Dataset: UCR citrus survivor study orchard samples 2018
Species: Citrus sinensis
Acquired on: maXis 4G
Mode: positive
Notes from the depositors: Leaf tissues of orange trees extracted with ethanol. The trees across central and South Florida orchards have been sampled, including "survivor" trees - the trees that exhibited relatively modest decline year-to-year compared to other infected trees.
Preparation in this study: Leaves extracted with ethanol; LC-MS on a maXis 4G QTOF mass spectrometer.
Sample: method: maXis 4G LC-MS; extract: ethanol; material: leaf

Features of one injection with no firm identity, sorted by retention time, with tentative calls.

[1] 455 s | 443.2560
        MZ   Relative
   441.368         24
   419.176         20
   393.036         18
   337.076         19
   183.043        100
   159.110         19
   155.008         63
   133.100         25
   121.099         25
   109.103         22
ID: Tentative composition C23H40O6P+. This ion alone may not settle the call. Some main peaks are unassigned, so the spectrum may be mixed.

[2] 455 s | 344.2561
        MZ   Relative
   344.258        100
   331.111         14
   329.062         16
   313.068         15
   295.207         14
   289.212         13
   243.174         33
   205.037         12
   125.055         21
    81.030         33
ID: Composition C20H35NNaO2+; not identified further. This ion alone may not settle the call.

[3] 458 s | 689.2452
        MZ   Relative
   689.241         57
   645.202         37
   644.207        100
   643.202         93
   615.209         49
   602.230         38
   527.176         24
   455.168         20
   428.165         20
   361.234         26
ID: Tentative composition C39H37N4O6S+.
Peak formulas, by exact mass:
689.241: precursor
645.202: C38H33N2O6S+ (CH4N2 lost)
643.202: C37H31N4O5S+ (C2H6O lost)
615.209: C36H31N4O4S+ (C3H6O2 lost)
455.168: C29H27O3S+
Possible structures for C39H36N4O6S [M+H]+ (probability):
CCOC(=O)C1=C(C)N=c2sc(=Cc3cc(C)n(-c4ccc(OCc5ccc(C#N)cc5)cc4)c3C)c(=O)n2C1c1cccc(OC)c1OC (18%)
none of these (82%)

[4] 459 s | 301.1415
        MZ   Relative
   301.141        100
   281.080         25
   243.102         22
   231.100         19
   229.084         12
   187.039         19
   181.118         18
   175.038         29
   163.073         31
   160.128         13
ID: Tentative composition C16H22NaO4+.

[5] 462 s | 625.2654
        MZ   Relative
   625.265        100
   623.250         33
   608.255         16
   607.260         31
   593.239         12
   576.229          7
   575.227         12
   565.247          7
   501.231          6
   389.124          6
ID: Tentative composition C35H37N4O7+.

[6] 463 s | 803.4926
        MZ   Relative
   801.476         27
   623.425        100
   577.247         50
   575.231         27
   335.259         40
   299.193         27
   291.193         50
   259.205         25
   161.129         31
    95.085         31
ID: Small ions: 161.129 C7H17N2O2+, 95.085 C7H11+. No confident formula. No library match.

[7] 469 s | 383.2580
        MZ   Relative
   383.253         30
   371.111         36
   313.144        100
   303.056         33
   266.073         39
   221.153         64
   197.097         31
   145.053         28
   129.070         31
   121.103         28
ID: Tentative composition C25H35O3+. Some main peaks are unassigned, so the spectrum may be mixed.

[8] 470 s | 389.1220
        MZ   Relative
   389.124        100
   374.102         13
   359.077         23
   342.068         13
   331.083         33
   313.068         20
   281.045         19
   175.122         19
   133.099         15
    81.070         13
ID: Tentative composition C20H21O8+. This scan alone may not settle the call.

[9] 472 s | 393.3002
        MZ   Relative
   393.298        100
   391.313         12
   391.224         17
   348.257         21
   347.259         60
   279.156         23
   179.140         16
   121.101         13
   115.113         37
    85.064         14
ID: Tentative composition C24H41O4+.

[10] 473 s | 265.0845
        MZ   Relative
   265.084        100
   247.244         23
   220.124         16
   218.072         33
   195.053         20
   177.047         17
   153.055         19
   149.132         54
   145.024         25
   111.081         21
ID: Tentative composition C15H14NaO3+. This ion alone may not settle the call.

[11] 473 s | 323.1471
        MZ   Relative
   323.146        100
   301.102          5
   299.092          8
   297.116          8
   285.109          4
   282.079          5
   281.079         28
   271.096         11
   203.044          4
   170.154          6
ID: Small ions: 170.154 C10H20NO+. No confident formula. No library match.

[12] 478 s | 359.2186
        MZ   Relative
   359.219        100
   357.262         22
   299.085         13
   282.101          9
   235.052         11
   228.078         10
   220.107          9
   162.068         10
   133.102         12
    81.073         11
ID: Tentative composition C20H32NaO4+. This scan alone may not settle the call.

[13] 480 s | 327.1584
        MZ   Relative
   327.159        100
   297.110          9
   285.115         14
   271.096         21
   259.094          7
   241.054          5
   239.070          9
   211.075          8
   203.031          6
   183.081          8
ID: Composition C20H23O4+; not identified further. This scan alone may not settle the call.

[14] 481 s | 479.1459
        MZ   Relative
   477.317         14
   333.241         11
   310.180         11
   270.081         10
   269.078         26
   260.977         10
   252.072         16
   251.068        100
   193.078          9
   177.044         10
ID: Tentative composition C28H24NaO6+. This scan alone may not settle the call.
Peak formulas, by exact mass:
269.078: C14H14NaO4+
251.068: C14H12NaO3+

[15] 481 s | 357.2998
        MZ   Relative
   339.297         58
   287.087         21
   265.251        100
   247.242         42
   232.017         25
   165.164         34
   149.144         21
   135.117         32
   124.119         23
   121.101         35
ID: Tentative composition C21H41O4+. Some main peaks are unassigned, so the spectrum may be mixed.
